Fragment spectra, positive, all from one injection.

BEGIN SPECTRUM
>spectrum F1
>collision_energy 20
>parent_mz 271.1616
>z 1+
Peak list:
- [41.0378,42] (C3H5+)
- [42.0415,43]
- [43.0175,29]
- [53.0373,27]
- [55.0171,69] (C3H3O+)
- [55.0535,1000] (C4H7+)
- [56.0476,124] (C3H6N+)
- [57.0686,31]
- [67.0523,34]
- [69.0327,47] (C4H5O+)
- [69.0686,39]
- [79.0537,31]
- [82.0327,23]
- [83.0477,29]
- [83.0852,30]
- [84.0430,276] (C4H6NO+)
- [97.0996,27]
- [125.0950,124] (C8H13O+)
- [129.0644,110] (C5H9N2O2+)
- [130.0479,406] (C5H8NO3+)
- [131.0493,29]
- [147.0749,136] (C5H11N2O3+)
- [165.0682,24]
END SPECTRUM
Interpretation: Tentatively the lipid FA 8:1 amide of glutamine (C13H22N2O4, [M+H]+). Confidence 0.53. It comes off at 8.5 min.

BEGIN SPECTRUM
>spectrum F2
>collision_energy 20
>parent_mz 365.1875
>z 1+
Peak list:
- [43.0163,204] (C2H3O+)
- [43.0546,148] (C3H7+)
- [53.0366,148] (C4H5+)
- [61.0092,427] (C2H5S+)
- [61.0385,164]
- [84.0798,1000] (C5H10N+)
- [95.0834,293] (C7H11+)
- [107.0842,225] (C8H11+)
- [123.0789,850] (C8H11O+)
- [130.0858,434] (C6H12NO2+)
- [135.1146,491] (C10H15+)
- [147.1105,270] (C6H15N2O2+)
- [159.0250,193] (C10H7S+)
- [171.0820,326] (C9H15OS+)
- [173.0769,150]
- [191.0694,308] (C11H11O3+)
- [191.0817,162]
- [206.1513,209] (C13H20NO+)
- [219.0845,620] (C10H19OS2+)
- [220.0905,150]
- [221.0810,239]
- [221.1493,148]
- [254.1536,800] (C14H24NOS+)
- [255.1567,185]
- [269.1850,232] (C14H25N2O3+ (C2H8S2 lost))
- [302.1543,178]
- [317.1863,941] (C15H29N2O3S+ (CH4S lost))
- [365.1869,690] (precursor)
END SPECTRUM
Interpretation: C16H33N2O3S2+; most likely C16H32N2O3S2 as [M+H]+. No structure assigned. A better scan would help confirm this. Confidence 0.72. It comes off at 8.5 min.
Ranked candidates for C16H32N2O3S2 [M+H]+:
  CSCCC(CCCCC(=O)NCCCCC(N)C(=O)O)SC (in silico) (0.13)
  something else (0.87)

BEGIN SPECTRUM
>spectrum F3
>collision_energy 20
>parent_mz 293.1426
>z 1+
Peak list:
- [41.0379,404] (C3H5+)
- [47.0672,132]
- [55.0530,101] (C4H7+)
- [71.0498,104] (C4H7O+)
- [115.0517,409]
- [116.0553,83]
- [117.0542,132]
- [130.0625,83] (C7H9NNa+)
- [134.0698,98]
- [141.0522,114]
- [144.0117,93]
- [150.0753,137] (C5H12NO4+)
- [151.0439,225]
- [153.1237,122] (C8H18NaO+)
- [159.0596,132]
- [160.0493,215]
- [166.0513,132]
- [166.0599,117]
- [169.0550,199]
- [175.0712,106]
- [197.1515,127]
- [203.0657,1000] (C10H12NaO3+ (C3H10N2O lost))
- [227.1395,98] (C11H19N2O3+ (C2H3NaO lost))
- [234.0970,106]
- [247.0907,96] (C12H16NaO4+ (CH6N2 lost))
- [257.0760,148]
- [275.1388,130]
- [293.1429,329] (precursor)
END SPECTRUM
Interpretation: Tentatively the lipid FA 8:1 amide of glutamine (C13H22N2O4, [M+Na]+). This ion alone may not settle the call. Confidence 0.52. It comes off at 8.5 min.

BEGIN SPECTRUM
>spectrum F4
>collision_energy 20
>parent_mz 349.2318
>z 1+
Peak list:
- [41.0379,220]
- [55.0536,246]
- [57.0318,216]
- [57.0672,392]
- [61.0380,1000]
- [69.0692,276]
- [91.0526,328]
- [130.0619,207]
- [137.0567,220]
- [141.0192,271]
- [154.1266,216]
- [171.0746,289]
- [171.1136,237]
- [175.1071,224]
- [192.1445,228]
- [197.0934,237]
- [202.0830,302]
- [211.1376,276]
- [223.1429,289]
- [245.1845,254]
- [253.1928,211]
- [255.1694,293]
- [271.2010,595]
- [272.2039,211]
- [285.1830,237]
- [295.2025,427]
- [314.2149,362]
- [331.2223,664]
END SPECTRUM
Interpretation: The ion is C21H33O4+. A better scan would help confirm this. Much of the strong signal is not assigned to this ion. It comes off at 8.5 min.

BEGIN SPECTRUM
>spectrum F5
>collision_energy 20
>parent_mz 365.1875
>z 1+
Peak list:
- [42.0335,116] (C2H4N+)
- [43.0172,222] (C2H3O+)
- [58.0356,82]
- [60.0804,96] (C3H10N+)
- [79.0502,155]
- [84.0792,826] (C5H10N+)
- [91.0524,138] (C7H7+)
- [106.0617,102]
- [107.0845,180] (C8H11+)
- [123.0785,488] (C8H11O+)
- [129.0997,140] (C6H13N2O+)
- [130.0846,192] (C6H12NO2+)
- [135.1165,246] (C10H15+)
- [153.1258,194] (C10H17O+)
- [171.0809,718]
- [173.0770,116]
- [188.1117,88]
- [191.0679,478]
- [206.1467,140]
- [219.0833,1000]
- [220.0865,121]
- [254.1529,319]
- [269.1838,84] (C14H25N2O3+ (C2H8S2 lost))
- [302.1569,161] (C15H28NOS2+ (CH5NO2 lost))
- [317.1862,564] (C15H29N2O3S+ (CH4S lost))
- [318.1894,122]
- [339.1242,84]
- [365.1863,845]
END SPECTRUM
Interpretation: C16H33N2O3S2+; most likely C16H32N2O3S2 as [M+H]+. No structure assigned. A better scan would help confirm this. Confidence 0.72. It comes off at 8.5 min.
Ranked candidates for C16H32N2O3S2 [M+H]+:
  CSCCC(CCCCC(=O)NCCCCC(N)C(=O)O)SC (in silico) (0.13)
  something else (0.87)

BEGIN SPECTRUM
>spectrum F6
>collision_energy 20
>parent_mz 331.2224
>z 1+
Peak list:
- [41.0384,284] (C3H5+)
- [43.0168,352] (C2H3O+)
- [44.0482,145]
- [53.0391,202] (C4H5+)
- [55.0537,213] (C4H7+)
- [56.0488,124]
- [57.0689,753] (C4H9+)
- [59.0481,126] (C3H7O+)
- [60.0795,566]
- [61.0270,133] (C2H5O2+)
- [69.0702,183] (C5H9+)
- [71.0484,200] (C4H7O+)
- [85.0288,333] (C4H5O2+)
- [105.0683,206] (C8H9+)
- [107.0829,206]
- [120.0888,166]
- [123.1133,213]
- [129.0658,164]
- [131.0838,175] (C10H11+)
- [145.0994,152] (C11H13+)
- [155.0817,179]
- [157.0976,131]
- [159.1142,152] (C12H15+)
- [161.0943,320] (C11H13O+)
- [197.1288,135]
- [253.1899,166]
- [271.2004,619]
- [331.2227,1000] (precursor)
END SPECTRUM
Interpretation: C21H31O3+; most likely C21H30O3 as [M+H]+. No structure assigned. A better scan would help confirm this. Confidence 0.78. It comes off at 8.5 min.
Ranked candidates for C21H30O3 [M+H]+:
  Trestolone acetate, CC(=O)OC1CCC2C3C(C)CC4=CC(=O)CCC4C3CCC12C (0.14)
  16,17-Epoxypregnenolone, CC(=O)C12OC1CC1C3CC=C4CC(O)CCC4(C)C3CCC12C (0.06)
  Bezisterim, C#CC1(O)CCC2C3C(O)C=C4CC(O)CCC4(C)C3CCC21C (0.05)
  Dehydroepiandrosterone acetate, CC(=O)OC1CCC2(C)C(=CCC3C4CCC(=O)C4(C)CCC32)C1 (0.05)
  something else (0.70)

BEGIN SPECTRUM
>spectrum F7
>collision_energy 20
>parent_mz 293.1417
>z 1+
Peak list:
- [45.0333,391] (C2H5O+)
- [46.0665,378] (C2H8N+)
- [55.0178,340] (C3H3O+)
- [55.0535,526] (C4H7+)
- [57.0692,564] (C4H9+)
- [67.0539,789] (C5H7+)
- [83.0493,269] (C5H7O+)
- [91.0556,391] (C7H7+)
- [115.0525,577]
- [120.0804,321] (C8H10N+)
- [123.0499,269]
- [127.0520,269]
- [128.0591,333]
- [131.0503,359] (C9H7O+)
- [147.0621,353]
- [149.1069,359] (C9H13N2+)
- [160.0508,263]
- [165.1066,295]
- [172.0440,295]
- [175.0744,506] (C11H11O2+)
- [181.0404,289]
- [183.1335,263] (C9H20NaO2+)
- [202.0899,308]
- [203.0672,519] (C10H12NaO3+ (C3H10N2O lost))
- [218.1303,333]
- [219.0972,346] (C11H16NaO3+ (C2H6N2O lost))
- [256.2100,314]
- [293.1430,1000] (precursor)
END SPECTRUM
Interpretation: C13H22N2NaO4+; most likely C13H22N2O4 as [M+Na]+. No structure assigned. This ion alone may not settle the call. Confidence 0.77. It comes off at 8.5 min.

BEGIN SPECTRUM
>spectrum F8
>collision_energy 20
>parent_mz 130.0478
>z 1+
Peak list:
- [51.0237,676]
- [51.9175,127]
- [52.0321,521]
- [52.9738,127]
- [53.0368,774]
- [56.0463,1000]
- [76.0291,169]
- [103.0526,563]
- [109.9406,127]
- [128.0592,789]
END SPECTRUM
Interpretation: The ion is C5H8NO3+. A better scan would help confirm this. It comes off at 8.5 min.

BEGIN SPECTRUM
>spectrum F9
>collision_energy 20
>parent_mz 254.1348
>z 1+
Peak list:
- [41.0371,232] (C3H5+)
- [43.0181,286] (C2H3O+)
- [43.0547,178] (C3H7+)
- [53.0384,390] (C4H5+)
- [55.0317,133]
- [55.0534,1000] (C4H7+)
- [57.0701,178] (C4H9+)
- [58.0635,124] (C3H8N+)
- [68.0565,229]
- [79.0580,136]
- [85.0262,143] (C4H5O2+)
- [93.0694,229] (C7H9+)
- [95.0850,187] (C7H11+)
- [105.0670,165]
- [117.0681,140] (C9H9+)
- [119.0834,159] (C9H11+)
- [135.0762,130]
- [137.0570,124]
- [142.0774,121]
- [148.1167,136]
- [155.0806,216]
- [177.0029,165]
- [180.1301,159]
- [183.1125,152]
- [197.1285,159]
- [207.1389,162]
- [219.1285,159]
- [230.0771,140]
END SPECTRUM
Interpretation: Tentative composition C13H20NO4+. A better scan would help confirm this. Confidence 0.76. It comes off at 8.5 min.

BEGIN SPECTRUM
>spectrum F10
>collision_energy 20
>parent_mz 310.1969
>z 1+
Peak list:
- [43.0538,25]
- [44.0507,33]
- [55.0534,92] (C4H7+)
- [57.0327,76] (C3H5O+)
- [57.0687,30]
- [60.0797,581] (C3H10N+)
- [67.0542,29]
- [79.0533,55] (C6H7+)
- [83.0853,31]
- [85.0266,1000] (C4H5O2+)
- [105.0690,44] (C8H9+)
- [107.0824,22]
- [109.0996,33]
- [121.0631,28]
- [121.0992,74] (C9H13+)
- [123.1155,42] (C9H15+)
- [125.0568,38]
- [144.0992,105]
- [149.0932,276]
- [151.1097,22]
- [157.0467,58]
- [159.1141,32]
- [162.1105,26]
- [167.1024,23]
- [236.1387,22]
- [251.1232,117]
- [253.1414,28]
- [310.1964,808] (precursor)
END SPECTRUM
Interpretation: Tentatively the lipid CAR 10:3 (C17H27NO4, [M+H]+). Confidence 0.55. It comes off at 8.5 min.

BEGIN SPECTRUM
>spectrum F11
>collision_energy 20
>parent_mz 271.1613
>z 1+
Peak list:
- [41.0382,45] (C3H5+)
- [43.0171,92] (C2H3O+)
- [43.0556,22]
- [55.0167,148] (C3H3O+)
- [55.0535,1000] (C4H7+)
- [57.0698,33]
- [58.0635,24]
- [69.0328,65] (C4H5O+)
- [69.0694,87] (C5H9+)
- [83.0598,22]
- [83.0847,108] (C6H11+)
- [84.0430,217] (C4H6NO+)
- [95.0847,30]
- [97.1003,83] (C7H13+)
- [101.0698,31]
- [105.0683,22]
- [125.0952,196] (C8H13O+)
- [126.0987,21]
- [129.0633,74] (C5H9N2O2+)
- [130.0477,555] (C5H8NO3+)
- [131.0522,67]
- [142.1200,62] (C8H16NO+)
- [147.0743,218] (C5H11N2O3+)
- [148.0780,32]
- [180.1360,36]
- [199.0477,37]
- [271.1632,33] (precursor)
END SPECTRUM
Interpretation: Tentatively the lipid FA 8:1 amide of glutamine (C13H22N2O4, [M+H]+). Confidence 0.53. It comes off at 8.5 min.

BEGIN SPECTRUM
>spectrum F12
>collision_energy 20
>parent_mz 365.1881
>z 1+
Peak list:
- [43.0168,316] (C2H3O+)
- [43.0534,302] (C3H7+)
- [43.9056,179]
- [53.0397,233] (C4H5+)
- [67.0553,245] (C5H7+)
- [79.0523,176] (C6H7+)
- [82.0653,221] (C5H8N+)
- [84.0798,657] (C5H10N+)
- [85.0811,325]
- [115.0531,143] (C9H7+)
- [123.0791,504] (C8H11O+)
- [130.0839,206] (C6H12NO2+)
- [135.1138,242] (C5H15N2O2+)
- [141.0160,290] (C2H9N2OS2+)
- [147.1085,143]
- [153.1253,188] (C10H17O+)
- [165.1243,152] (C6H17N2O3+)
- [170.0583,146]
- [171.0825,522] (C9H15OS+)
- [191.0683,803]
- [219.0842,1000] (C10H19OS2+)
- [254.1566,302] (C14H24NOS+)
- [311.1438,149] (C12H27N2O3S2+ (C4H6 lost))
- [317.0859,140]
- [317.1825,585]
- [319.1793,197]
- [349.2415,161]
- [365.1877,215] (precursor)
END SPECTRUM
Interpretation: C16H33N2O3S2+; most likely C16H32N2O3S2 as [M+H]+. No structure assigned. A better scan would help confirm this. Confidence 0.72. It comes off at 8.5 min.
Ranked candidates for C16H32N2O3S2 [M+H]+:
  CSCCC(CCCCC(=O)NCCCCC(N)C(=O)O)SC (in silico) (0.13)
  something else (0.87)

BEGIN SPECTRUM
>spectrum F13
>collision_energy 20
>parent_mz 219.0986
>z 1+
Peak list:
- [41.0380,434] (C3H5+)
- [53.0372,402] (C4H5+)
- [54.0084,247]
- [55.0157,384] (C3H3O+)
- [56.0477,224]
- [57.0687,251] (C4H9+)
- [85.0273,237] (C4H5O2+)
- [90.0476,219]
- [94.0275,260]
- [95.0839,292] (C7H11+)
- [115.0527,726] (C9H7+)
- [116.0563,448]
- [117.0673,297]
- [126.0408,265]
- [128.0600,763]
- [129.0709,219] (C10H9+ (C3H6O3 lost))
- [130.0709,224]
- [131.0846,393] (C10H11+ (C3H4O3 lost))
- [132.0883,219]
- [141.0689,215] (C11H9+ (C2H6O3 lost))
- [157.0657,338] (C11H9O+ (C2H6O2 lost))
- [158.0704,1000]
- [174.0654,854]
- [175.0690,274]
- [175.0855,219]
- [189.0886,457] (C12H13O2+ (CH2O lost))
- [190.0923,347]
- [219.0969,375]
END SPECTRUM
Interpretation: The ion is C13H15O3+. A better scan would help confirm this. Confidence 0.98. It comes off at 8.5 min.

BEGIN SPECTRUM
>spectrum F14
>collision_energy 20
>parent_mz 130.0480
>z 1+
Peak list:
- [44.0127,157] (CH2NO+ (C4H6O2 lost))
- [50.0136,240]
- [51.0224,1000] (C4H3+ (CH5NO3 lost))
- [52.0253,271]
- [55.0157,384] (C3H3O+ (C2H5NO2 lost))
- [56.0484,201] (C3H6N+ (C2H2O3 lost))
- [65.0373,249]
- [79.0565,39]
- [84.0427,581] (C4H6NO+ (CH2O2 lost))
- [128.0605,144]
END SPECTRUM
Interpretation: C5H8NO3+; most likely C5H7NO3 as [M+H]+. No structure assigned. A better scan would help confirm this. Confidence 0.70. It comes off at 8.5 min.
Ranked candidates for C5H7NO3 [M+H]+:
  Pyroglutamic acid, O=C1CCC(C(=O)O)N1 (0.15)
  2-amino-3-oxopent-4-enoic acid, C=CC(=O)C(N)C(=O)O (0.03)
  something else (0.82)

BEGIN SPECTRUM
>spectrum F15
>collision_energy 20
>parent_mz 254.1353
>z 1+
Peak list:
- [41.0370,213] (C3H5+)
- [43.0173,364] (C2H3O+)
- [44.0118,178] (CH2NO+)
- [45.0324,234] (C2H5O+)
- [50.0147,161]
- [54.0443,168]
- [55.0177,266] (C3H3O+)
- [55.0536,1000] (C4H7+)
- [56.0191,199]
- [58.0643,213] (C3H8N+)
- [59.0473,178] (C3H7O+)
- [67.0531,143] (C5H7+)
- [69.0698,346] (C5H9+)
- [84.0445,406] (C4H6NO+)
- [85.0088,157]
- [95.0806,164]
- [109.0967,185]
- [125.0931,238]
- [127.0492,168]
- [136.9513,175]
- [143.0829,210] (C11H11+)
- [145.1094,168]
- [149.0226,150]
- [162.1126,217] (C7H16NO3+ (C6H4O lost))
- [173.0968,168] (C12H13O+ (CH7NO3 lost))
- [194.1151,185] (C11H16NO2+ (C2H4O2 lost))
- [195.0973,147]
- [236.1246,150] (C13H18NO3+ (H2O lost))
END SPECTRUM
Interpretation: Tentative composition C13H20NO4+. A better scan would help confirm this. Confidence 0.77. It comes off at 8.5 min.

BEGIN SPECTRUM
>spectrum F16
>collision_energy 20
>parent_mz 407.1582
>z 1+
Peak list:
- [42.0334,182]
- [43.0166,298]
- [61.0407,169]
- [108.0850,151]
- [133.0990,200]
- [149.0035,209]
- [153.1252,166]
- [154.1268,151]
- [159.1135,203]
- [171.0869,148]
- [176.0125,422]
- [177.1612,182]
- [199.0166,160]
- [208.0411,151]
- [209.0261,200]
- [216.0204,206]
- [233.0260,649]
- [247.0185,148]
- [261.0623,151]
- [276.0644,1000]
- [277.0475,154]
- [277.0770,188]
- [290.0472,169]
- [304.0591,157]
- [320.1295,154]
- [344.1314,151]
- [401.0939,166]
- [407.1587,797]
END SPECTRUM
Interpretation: Fragments with one fitting formula: 43.0166 C2H3O+, 42.0334 C2H4N+. No formula scored well. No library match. It comes off at 8.5 min.

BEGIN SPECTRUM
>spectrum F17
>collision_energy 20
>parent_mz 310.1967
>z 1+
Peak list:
- [43.0536,78] (C3H7+)
- [55.0524,68] (C4H7+)
- [57.0327,63] (C3H5O+)
- [60.0796,461] (C3H10N+)
- [71.0468,22]
- [79.0531,86]
- [85.0270,1000]
- [86.0309,40]
- [93.0676,41]
- [105.0680,22]
- [107.0475,28]
- [121.0986,92]
- [131.0823,41]
- [139.1123,21]
- [144.0996,59] (C7H14NO2+)
- [149.0937,162]
- [150.0981,42]
- [167.1054,46] (C10H15O2+)
- [251.1246,166] (C12H20NaO4+ (C3H9N lost))
- [252.1262,25]
- [253.1348,23]
- [310.1966,537] (precursor)
END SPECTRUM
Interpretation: Tentative composition C15H29NNaO4+. This ion alone may not settle the call. Confidence 0.84. It comes off at 8.5 min.

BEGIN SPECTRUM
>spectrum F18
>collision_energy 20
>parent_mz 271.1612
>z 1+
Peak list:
- [43.0172,73] (C2H3O+)
- [55.0169,92] (C3H3O+)
- [55.0533,831] (C4H7+)
- [56.0191,28]
- [56.0502,24]
- [56.0574,32]
- [57.0700,20]
- [67.0523,42] (C5H7+)
- [83.0591,41] (C4H7N2+)
- [84.0439,109] (C4H6NO+)
- [97.0999,103] (C7H13+)
- [101.0689,31]
- [102.0727,25]
- [125.0934,120]
- [129.0644,121] (C5H9N2O2+)
- [130.0478,1000] (C5H8NO3+)
- [131.0504,60]
- [142.1201,99] (C8H16NO+)
- [147.0740,300] (C5H11N2O3+)
- [195.1124,20]
- [254.1351,36]
END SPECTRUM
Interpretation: Tentatively the lipid FA 8:1 amide of glutamine (C13H22N2O4, [M+H]+). Confidence 0.54. It comes off at 8.5 min.

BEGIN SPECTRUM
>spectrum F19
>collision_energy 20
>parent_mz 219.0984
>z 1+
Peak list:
- [41.0360,177]
- [53.0400,217] (C4H5+)
- [73.0258,201]
- [115.0532,1000] (C9H7+)
- [116.0613,472]
- [117.0694,144] (C9H9+)
- [128.0605,388]
- [129.0678,338] (C10H9+ (C3H6O3 lost))
- [130.0426,161]
- [131.0456,605]
- [131.0830,284] (C10H11+ (C3H4O3 lost))
- [136.0833,194]
- [137.0587,201] (C8H9O2+ (C5H6O lost))
- [144.0541,194]
- [147.0717,211]
- [157.0650,381] (C11H9O+ (C2H6O2 lost))
- [159.0785,274] (C11H11O+ (C2H4O2 lost))
- [164.0703,194]
- [170.0670,194]
- [174.0664,729]
- [175.0690,341]
- [183.0797,181] (C13H11O+ (2 H2O lost))
- [186.0664,512]
- [187.0825,161]
- [189.0877,605]
- [201.0863,231]
- [201.1060,154]
- [219.1015,157] (precursor)
END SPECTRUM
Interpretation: The ion is C13H15O3+. A better scan would help confirm this. Confidence 0.98. It comes off at 8.5 min.

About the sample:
Sample origin: Homo sapiens
Acquired on: Bruker TIMS tof MS
Material: urine
Extract: untreated raw urine
Run details: chromatography: Reversed phase; Bruker Intensity Solo 1.8 C18-2 (2.1 × 100 mm 1.8 μm 90 Å); sample source: Urine; factor: Metabolite peak Area
Dataset: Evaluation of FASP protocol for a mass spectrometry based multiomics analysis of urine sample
